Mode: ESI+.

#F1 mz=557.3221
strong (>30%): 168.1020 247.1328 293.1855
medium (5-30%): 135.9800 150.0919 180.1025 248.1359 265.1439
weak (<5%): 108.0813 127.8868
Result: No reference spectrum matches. Tentative formulas, best first: C31H45N2O7+, score 0.51. Assuming C31H45N2O7+: assigned ions: 293.1855 C16H25N2O3+, 265.1439 C15H21O4+, 247.1328 C15H19O3+, 180.1025 C10H14NO2+, 168.1020 C9H14NO2+, 150.0919 C9H12NO+, 108.0813 C7H10N+. RT 287 s.

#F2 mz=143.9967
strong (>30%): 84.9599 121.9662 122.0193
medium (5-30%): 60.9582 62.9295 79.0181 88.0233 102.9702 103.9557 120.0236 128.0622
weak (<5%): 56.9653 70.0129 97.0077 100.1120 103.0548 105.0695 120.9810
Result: Likely inorganic or metal-containing ion. Estimated probability 0.80. RT 288 s.

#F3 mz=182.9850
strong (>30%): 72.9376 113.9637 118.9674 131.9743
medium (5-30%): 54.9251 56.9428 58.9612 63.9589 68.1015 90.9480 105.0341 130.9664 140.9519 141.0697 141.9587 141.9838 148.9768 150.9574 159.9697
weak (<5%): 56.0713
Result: Likely inorganic or metal-containing ion. Estimated probability 0.80. RT 290 s.

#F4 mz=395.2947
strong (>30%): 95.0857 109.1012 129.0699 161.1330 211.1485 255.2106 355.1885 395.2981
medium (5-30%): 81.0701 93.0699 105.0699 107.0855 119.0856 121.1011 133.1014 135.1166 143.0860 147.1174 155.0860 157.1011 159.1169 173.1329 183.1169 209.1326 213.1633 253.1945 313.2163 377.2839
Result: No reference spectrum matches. No confident formula. Losses from the precursor: H2O to 377.2839. Fragments with one fitting formula: 173.1329 C13H17+, 161.1330 C12H17+, 159.1169 C12H15+, 157.1011 C12H13+, 155.0860 C12H11+, 147.1174 C11H15+, 143.0860 C11H11+, 135.1166 C10H15+, 133.1014 C10H13+, 129.0699 C10H9+, 121.1011 C9H13+, 119.0856 C9H11+, 109.1012 C8H13+, 107.0855 C8H11+, 105.0699 C8H9+, 95.0857 C7H11+, 93.0699 C7H9+, 81.0701 C6H9+. RT 290 s.

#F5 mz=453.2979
strong (>30%): 453.2986 [precursor]
medium (5-30%): 69.0705 [C5H9+] 77.9542 88.1040 95.0854 [C7H11+] 107.0855 [C8H11+] 121.1010 [C9H13+] 159.1167 [C12H15+] 173.1309
Result: Ion formula probably C27H42NaO4+. Estimated probability 0.84. RT 290 s.
Candidates for C27H42O4 [M+Na]+, with the chance of each: CC(CCCC(C)C1CCC2C3C(O)CC4=CC(=O)CCC4(C)C3CCC12C)C(=O)O 17%; none of these 83%

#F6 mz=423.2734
strong (>30%): 130.0653 341.2474 [C23H33O2+] 405.2639 [C24H37O5+]
medium (5-30%): 81.0702 [C6H9+] 93.0700 [C7H9+] 95.0856 [C7H11+] 105.0698 [C8H9+] 107.0855 [C8H11+] 109.1012 [C8H13+] 119.0859 [C9H11+] 121.1011 [C9H13+] 131.0687 133.1009 [C10H13+] 135.1169 [C10H15+] 145.1014 [C11H13+] 147.1169 [C11H15+] 159.1172 [C12H15+] 168.1021 180.1021 199.1476 [C15H19+] 240.2324 293.1860 305.2265 [C23H29+] 323.2363 [C23H31O+] 351.2318 [C24H31O2+] 369.2428 [C24H33O3+] 406.2675 423.2778 [precursor]
Result: C24H39O6+; most likely C24H38O6 as [M+H]+. No structure assigned. This scan alone may not settle the call. Estimated probability 0.87. RT 292 s.

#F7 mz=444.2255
strong (>30%): 148.0738 [C7H11NNaO+] 202.0841 [C10H13NNaO2+] 315.1674 [C16H24N2NaO3+] 444.2267 [precursor]
medium (5-30%): 69.0704 [C5H9+] 95.0857 [C7H11+] 107.0856 [C8H11+] 109.1013 [C8H13+] 121.1012 [C9H13+] 130.0654 [C9H8N+] 149.0963 [C10H13O+] 171.1175 [C13H15+] 327.1685 [C17H24N2NaO3+] 399.2892 427.2832
weak (<5%): 67.9238 81.0702 [C6H9+] 83.0863 93.0700 [C7H9+] 97.0647 [C6H9O+] 119.0858 [C9H11+] 151.0750 [C9H11O2+] 159.1169 [C12H15+] 197.1328 275.0939 319.1425 [C18H20N2NaO2+] 319.7665 426.3087
Result: Ion formula probably C25H31N3NaO3+. This scan alone may not settle the call. Estimated probability 0.87. RT 293 s.

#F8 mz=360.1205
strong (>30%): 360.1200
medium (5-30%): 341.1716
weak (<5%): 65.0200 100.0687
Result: Ion formula C20H19NNaO4+; adduct and structure open. Another ion of the same compound would help confirm this. RT 294 s.

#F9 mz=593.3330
strong (>30%): 180.1021 [C10H14NO2+] 303.1695 [C17H23N2O3+]
medium (5-30%): 301.1555 [C17H21N2O3+]
weak (<5%): 68.0898 68.9827 111.1205 124.0759 181.1062 258.0073 344.1734 348.2035 358.2544 417.4711 436.7951 537.5896
Result: [M+H]+ of C33H44N4O6; a weak lead is Urobilinogen, CCC1=C(C)C(Cc2[nH]c(Cc3[nH]c(CC4NC(=O)C(C)=C4CC)c(C)c3CCC(=O)O)c(CCC(=O)O)c2C)NC1=O or something close to it. Class: Tetrapyrroles and derivatives. Estimated probability 0.51. RT 294 s.
Candidates for C33H44N4O6 [M+H]+, with the chance of each: Urobilinogen, CCC1=C(C)C(Cc2[nH]c(Cc3[nH]c(CC4NC(=O)C(C)=C4CC)c(C)c3CCC(=O)O)c(CCC(=O)O)c2C)NC1=O 36%; CCC1=C(C)C(Cc2[nH]c(Cc3[nH]c(CC4NC(=O)C(CC)=C4C)c(C)c3CCC(=O)O)c(CCC(=O)O)c2C)NC1=O 6%; none of these 58%

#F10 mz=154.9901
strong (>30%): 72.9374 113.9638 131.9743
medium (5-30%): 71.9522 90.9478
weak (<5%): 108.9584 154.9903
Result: Likely inorganic or metal-containing ion. Estimated probability 0.80. RT 296 s.

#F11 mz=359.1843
strong (>30%): 359.1826 [precursor]
medium (5-30%): 95.0860 [C7H11+] 107.0855 [C8H11+] 300.1696 [C17H25NaO3+•] 335.1885 341.1723 [C19H26NaO4+] 341.2468
weak (<5%): 58.9048 147.1175 [C11H15+] 148.1196 317.1748 [C19H25O4+]
Result: Ion formula probably C19H28NaO5+. This scan alone may not settle the call. Estimated probability 0.78. RT 296 s.

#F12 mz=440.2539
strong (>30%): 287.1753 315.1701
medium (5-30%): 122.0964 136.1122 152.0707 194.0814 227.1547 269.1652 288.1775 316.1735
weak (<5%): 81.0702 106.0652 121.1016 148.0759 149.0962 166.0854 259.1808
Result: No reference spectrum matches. Tentative formulas, best first: C25H34N3O4+, score 0.88. Top candidate: [M+H]+ of C25H33N3O4. Assuming C25H34N3O4+: peaks explained: 315.1701 C18H23N2O3+, 287.1753 C17H23N2O2+, 269.1652 C17H21N2O+, 227.1547 C15H19N2+, 194.0814 C10H12NO3+, 152.0707 C8H10NO2+, 136.1122 C9H14N+, 122.0964 C8H12N+. RT 304 s.

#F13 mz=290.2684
strong (>30%): 242.2480 [C15H32NO+] 290.2688 [precursor]
medium (5-30%): 56.0500 [C3H6N+] 74.0603 [C3H8NO+] 88.0758 [C4H10NO+] 122.0811 [C4H12NO3+] 166.0863
weak (<5%): 57.0704 [C4H9+] 58.0658 [C3H8N+] 67.0547 74.1031 81.0703 [C6H9+] 90.9764 95.0858 105.0699 105.9594 107.0855 109.1012 118.0861 119.0861 121.1013 135.1165 147.1167 149.1330 159.1168 161.1332 243.2501 272.2579 [C16H34NO2+]
Result: C16H36NO3+; most likely C16H35NO3 as [M+H]+. No structure assigned. Class: Organonitrogen compounds. Estimated probability 0.87. RT 304 s.
Candidates for C16H35NO3 [M+H]+, with the chance of each: N,N-bis(2-hydroxyethyl)dodecan-1-amine oxide, CCCCCCCCCCCC[N+]([O-])(CCO)CCO 49%; none of these 51%

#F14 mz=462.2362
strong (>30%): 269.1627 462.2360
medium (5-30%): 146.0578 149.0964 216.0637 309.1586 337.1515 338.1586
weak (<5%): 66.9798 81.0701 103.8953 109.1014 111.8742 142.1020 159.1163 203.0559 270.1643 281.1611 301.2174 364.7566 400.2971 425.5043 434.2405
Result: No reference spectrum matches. No confident formula. Fragments with one fitting formula: 159.1163 C12H15+, 149.0964 C10H13O+, 109.1014 C8H13+, 81.0701 C6H9+. RT 304 s.

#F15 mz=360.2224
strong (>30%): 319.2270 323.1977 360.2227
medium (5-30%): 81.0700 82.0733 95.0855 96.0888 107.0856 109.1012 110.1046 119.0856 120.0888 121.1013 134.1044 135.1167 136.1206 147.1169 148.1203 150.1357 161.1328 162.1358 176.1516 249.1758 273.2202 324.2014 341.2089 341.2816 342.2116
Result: Ion formula probably C20H32NaO4+. What was isolated is the M+1 isotope of that ion. Estimated probability 0.70. RT 305 s.

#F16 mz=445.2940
strong (>30%): 75.0266 427.2840 [C27H39O4+] 445.2963 [precursor]
medium (5-30%): 69.0702 [C5H9+] 81.0702 [C6H9+] 92.0530 93.0701 [C7H9+] 95.0857 [C7H11+] 97.1014 [C7H13+] 107.0853 [C8H11+] 109.1013 [C8H13+] 121.1012 [C9H13+] 133.1014 [C10H13+] 135.1174 [C10H15+] 145.1012 [C11H13+] 147.1167 [C11H15+] 149.1327 [C11H17+] 151.1122 [C10H15O+] 159.1172 [C12H15+] 161.1328 [C12H17+] 173.0963 [C12H13O+] 271.1699 [C18H23O2+] 275.1645 [C17H23O3+] 301.1799 [C19H25O3+] 319.1911 [C19H27O4+] 337.2525 [C24H33O+] 409.2718 428.2951
Result: Ion formula probably C27H41O5+. Estimated probability 0.78. RT 305 s.

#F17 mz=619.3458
strong (>30%): 202.0839 [C10H13NNaO2+] 315.1676
medium (5-30%): 148.0733 [C7H11NNaO+] 203.0873 316.1711 327.1679 [C17H24N2NaO3+]
weak (<5%): 149.0770 184.0735 190.0843 283.1788 313.1512 314.1551 326.1552 328.1713 619.3478 [precursor]
Result: [M+Na]+ of C33H48N4O6, probably Stercobilinogen, CCC1C(=O)NC(Cc2[nH]c(Cc3[nH]c(CC4NC(=O)C(C)C4CC)c(C)c3CCC(=O)O)c(CCC(=O)O)c2C)C1C. Estimated probability 0.77. RT 310 s.
Candidates for C33H48N4O6 [M+Na]+, with the chance of each: Stercobilinogen, CCC1C(=O)NC(Cc2[nH]c(Cc3[nH]c(CC4NC(=O)C(C)C4CC)c(C)c3CCC(=O)O)c(CCC(=O)O)c2C)C1C 77%; none of these 23%

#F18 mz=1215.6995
strong (>30%): 202.0840 315.1674
medium (5-30%): 148.0735 [C7H11NNaO+] 203.0875 313.1525 314.1548 316.1705 325.1523 327.1682 619.3430
weak (<5%): 89.8759 91.9142 98.0411 112.9849 128.0767 184.0737 328.1703 620.3494 1054.7819
Result: Ion formula probably C66H96N8NaO12+. Class: Tetrapyrroles and derivatives. Estimated probability 0.88. RT 311 s.
Candidates for C33H48N4O6 [2M+Na]+, with the chance of each: Stercobilinogen, CCC1C(=O)NC(Cc2[nH]c(Cc3[nH]c(CC4NC(=O)C(C)C4CC)c(C)c3CCC(=O)O)c(CCC(=O)O)c2C)C1C 30%; none of these 70%

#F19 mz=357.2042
strong (>30%): 81.0701 [C6H9+] 93.0699 [C7H9+] 95.0856 [C7H11+] 107.0856 [C8H11+] 109.1013 [C8H13+] 119.0856 [C9H11+] 121.1013 [C9H13+] 133.1012 [C10H13+] 135.1168 [C10H15+] 147.1169 [C11H15+] 149.1326 [C11H17+] 161.1326 [C12H17+] 163.1482 [C12H19+] 175.1482 [C13H19+] 189.1638 [C14H21+] 201.1638 [C15H21+] 215.1796 [C16H23+] 221.1538 [C14H21O2+] 247.1692 [C16H23O2+] 357.2096
medium (5-30%): 67.0546 [C5H7+] 83.0858 [C6H11+] 105.0700 [C8H9+] 159.1169 [C12H15+] 193.1225 [C12H17O2+] 195.1380 [C12H19O2+] 261.1850 [C17H25O2+] 275.2006 [C18H27O2+]
Result: C20H30NaO4+; most likely C20H30O4 as [M+Na]+. No structure assigned. Estimated probability 0.78. RT 312 s.

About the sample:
Species: Rattus norvegicus
Acquired on: Q Exactive
Preparation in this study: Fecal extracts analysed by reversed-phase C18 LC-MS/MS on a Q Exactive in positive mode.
Sample: treatment: control diet; setting: normal light-dark cycle; material: feces
Title: ONR Primary - Rat - fecal
Tags: ONR, Stool, metabolomics, sleep, GNPS
